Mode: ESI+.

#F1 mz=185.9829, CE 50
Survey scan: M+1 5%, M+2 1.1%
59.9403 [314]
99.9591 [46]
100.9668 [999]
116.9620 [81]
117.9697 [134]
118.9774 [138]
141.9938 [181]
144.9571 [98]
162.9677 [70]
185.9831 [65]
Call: Likely inorganic or metal-containing ion. Observed at 7.7 min.

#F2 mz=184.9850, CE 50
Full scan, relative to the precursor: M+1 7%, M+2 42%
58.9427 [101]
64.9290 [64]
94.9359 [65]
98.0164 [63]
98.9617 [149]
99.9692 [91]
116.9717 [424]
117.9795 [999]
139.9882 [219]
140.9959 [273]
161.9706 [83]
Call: Likely inorganic or metal-containing ion. Observed at 7.7 min.

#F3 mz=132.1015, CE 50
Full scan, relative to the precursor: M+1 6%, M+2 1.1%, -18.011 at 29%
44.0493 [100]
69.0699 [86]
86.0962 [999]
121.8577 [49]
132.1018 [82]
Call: [M+H]+ of C6H13NO2; probably Leucine, CC(C)CC(N)C(=O)O or a near isomer. Likely class: Carboxylic acids and derivatives. Observed at 7.8 min.
Peaks:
  132.1018 = C6H14NO2+ (precursor)
  86.0962 = C5H12N+
  69.0699 = C5H9+
  44.0493 = C2H6N+
Chance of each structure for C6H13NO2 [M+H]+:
  Leucine, CC(C)CC(N)C(=O)O (0.82)
  not listed (0.18)

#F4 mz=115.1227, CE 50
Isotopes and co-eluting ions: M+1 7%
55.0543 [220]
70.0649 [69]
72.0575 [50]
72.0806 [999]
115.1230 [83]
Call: C6H15N2+; most likely C6H14N2 as [M+H]+. No structure assigned. Observed at 7.8 min.
Peaks:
  115.1230 = C6H15N2+ (precursor)
  72.0806 = C4H10N+
  70.0649 = C4H8N+
  55.0543 = C4H7+
Chance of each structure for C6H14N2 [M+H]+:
  2,4,5-trimethylimidazolidine, CC1NC(C)C(C)N1 (0.05)
  2-methyl-1,3-diazepane, CC1NCCCCN1 (0.04)
  N'-ethenylbutane-1,4-diamine, C=CNCCCCN (0.04)
  2-(aziridin-1-yl)-2-methylpropan-1-amine, CC(C)(CN)N1CC1 (0.03)
  not listed (0.84)

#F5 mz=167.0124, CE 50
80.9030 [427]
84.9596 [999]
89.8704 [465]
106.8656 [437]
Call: Likely inorganic or metal-containing ion. The spectrum may be mixed. Observed at 7.8 min.

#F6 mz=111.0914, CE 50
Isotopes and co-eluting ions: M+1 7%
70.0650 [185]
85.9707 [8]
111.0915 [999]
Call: Composition C6H11N2+; not identified further. A better scan would help confirm this. Observed at 7.8 min.
Peaks:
  111.0915 = C6H11N2+ (precursor)
  70.0650 = C4H8N+

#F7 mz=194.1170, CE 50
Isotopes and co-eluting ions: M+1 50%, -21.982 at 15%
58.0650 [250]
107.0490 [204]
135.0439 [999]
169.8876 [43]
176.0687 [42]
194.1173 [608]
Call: Precursor loses C3H9N to 135.0439. Observed at 7.8 min.

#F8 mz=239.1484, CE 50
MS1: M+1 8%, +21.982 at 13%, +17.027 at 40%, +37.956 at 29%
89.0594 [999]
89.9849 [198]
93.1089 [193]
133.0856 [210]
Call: C10H23O6+; most likely C10H22O6 as [M+H]+. No structure assigned. Observed at 7.8 min.
Peaks:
  133.0856 = C6H13O3+
  89.0594 = C4H9O2+
Chance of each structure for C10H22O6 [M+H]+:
  pentaethylene glycol, OCCOCCOCCOCCOCCO (0.37)
  not listed (0.63)

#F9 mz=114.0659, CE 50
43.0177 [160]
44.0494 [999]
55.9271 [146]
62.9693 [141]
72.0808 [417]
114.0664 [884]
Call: No confident match or formula. The spectrum may be mixed. Observed at 7.8 min.

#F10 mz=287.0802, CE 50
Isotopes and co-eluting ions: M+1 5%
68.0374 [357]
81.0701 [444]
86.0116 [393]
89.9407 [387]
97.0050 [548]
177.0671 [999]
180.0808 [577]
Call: C9H21O6P2+; most likely C9H20O6P2 as [M+H]+. No structure assigned. Observed at 7.8 min.
Peaks:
  177.0671 = C7H14O3P+
  97.0050 = CH6O3P+
  81.0701 = C6H9+
Chance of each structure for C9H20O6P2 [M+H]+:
  CCC1(COP(C)(=O)OC)COP(C)(=O)OC1 (0.38)
  not listed (0.62)

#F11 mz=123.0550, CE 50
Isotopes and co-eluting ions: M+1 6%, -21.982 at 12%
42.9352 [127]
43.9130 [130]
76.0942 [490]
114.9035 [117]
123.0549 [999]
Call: Composition C6H7N2O+; not identified further. A better scan would help confirm this. Observed at 7.8 min.

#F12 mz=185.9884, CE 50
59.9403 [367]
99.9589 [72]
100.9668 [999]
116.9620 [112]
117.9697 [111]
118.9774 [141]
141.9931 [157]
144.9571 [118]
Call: Likely inorganic or metal-containing ion. The spectrum may be mixed. Observed at 7.8 min.

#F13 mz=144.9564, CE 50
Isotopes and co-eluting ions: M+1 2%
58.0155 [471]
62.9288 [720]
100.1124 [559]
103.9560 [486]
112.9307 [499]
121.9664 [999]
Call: Likely inorganic or metal-containing ion. Observed at 7.8 min.

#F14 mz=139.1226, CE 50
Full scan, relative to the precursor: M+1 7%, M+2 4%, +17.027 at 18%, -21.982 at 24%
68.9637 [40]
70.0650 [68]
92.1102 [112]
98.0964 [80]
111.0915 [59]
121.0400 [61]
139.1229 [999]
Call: Composition C8H15N2+; not identified further. Observed at 7.8 min.

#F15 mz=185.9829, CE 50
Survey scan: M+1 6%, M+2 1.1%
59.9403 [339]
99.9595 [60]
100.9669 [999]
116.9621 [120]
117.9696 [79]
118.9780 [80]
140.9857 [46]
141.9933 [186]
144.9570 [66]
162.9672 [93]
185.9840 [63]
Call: Likely inorganic or metal-containing ion. Observed at 7.8 min.

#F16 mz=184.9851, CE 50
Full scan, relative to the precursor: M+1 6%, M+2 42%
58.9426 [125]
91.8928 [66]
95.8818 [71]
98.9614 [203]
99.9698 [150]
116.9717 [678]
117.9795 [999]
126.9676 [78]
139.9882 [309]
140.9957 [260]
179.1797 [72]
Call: Likely inorganic or metal-containing ion. Observed at 7.8 min.

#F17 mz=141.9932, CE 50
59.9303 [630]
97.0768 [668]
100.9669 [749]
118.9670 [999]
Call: Likely inorganic or metal-containing ion. The spectrum may be mixed. Observed at 7.8 min.

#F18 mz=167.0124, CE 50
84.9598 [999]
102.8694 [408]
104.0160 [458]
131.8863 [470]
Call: Likely inorganic or metal-containing ion. The spectrum may be mixed. Observed at 7.9 min.

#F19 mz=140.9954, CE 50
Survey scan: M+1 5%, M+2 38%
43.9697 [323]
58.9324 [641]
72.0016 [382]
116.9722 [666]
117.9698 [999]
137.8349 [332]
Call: Likely inorganic or metal-containing ion. A better scan would help confirm this. Observed at 7.9 min.

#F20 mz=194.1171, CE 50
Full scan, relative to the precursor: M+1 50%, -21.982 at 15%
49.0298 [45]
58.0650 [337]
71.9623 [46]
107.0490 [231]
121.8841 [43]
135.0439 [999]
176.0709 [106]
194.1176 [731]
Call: Precursor loses C3H9N to 135.0439. Observed at 7.9 min.

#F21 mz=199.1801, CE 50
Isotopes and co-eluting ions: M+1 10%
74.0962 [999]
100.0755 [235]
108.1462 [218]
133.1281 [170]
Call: C11H23N2O+; most likely C11H22N2O as [M+H]+. No structure assigned. Observed at 7.9 min.
Peaks:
  100.0755 = C5H10NO+
  74.0962 = C4H12N+
Chance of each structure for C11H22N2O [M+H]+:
  3-cyclohexyl-1,1-diethylurea, CCN(CC)C(=O)NC1CCCCC1 (0.26)
  not listed (0.74)

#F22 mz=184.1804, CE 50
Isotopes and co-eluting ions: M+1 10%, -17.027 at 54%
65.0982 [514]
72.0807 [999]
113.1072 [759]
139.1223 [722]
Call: C10H22N3+; most likely C10H21N3 as [M+H]+. No structure assigned. Observed at 7.9 min.
Peaks:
  139.1223 = C8H15N2+
  113.1072 = C6H13N2+
  72.0807 = C4H10N+

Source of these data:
Acquired on: Thermo Orbitrap Exploris 240
Run details: run type: blank
Title: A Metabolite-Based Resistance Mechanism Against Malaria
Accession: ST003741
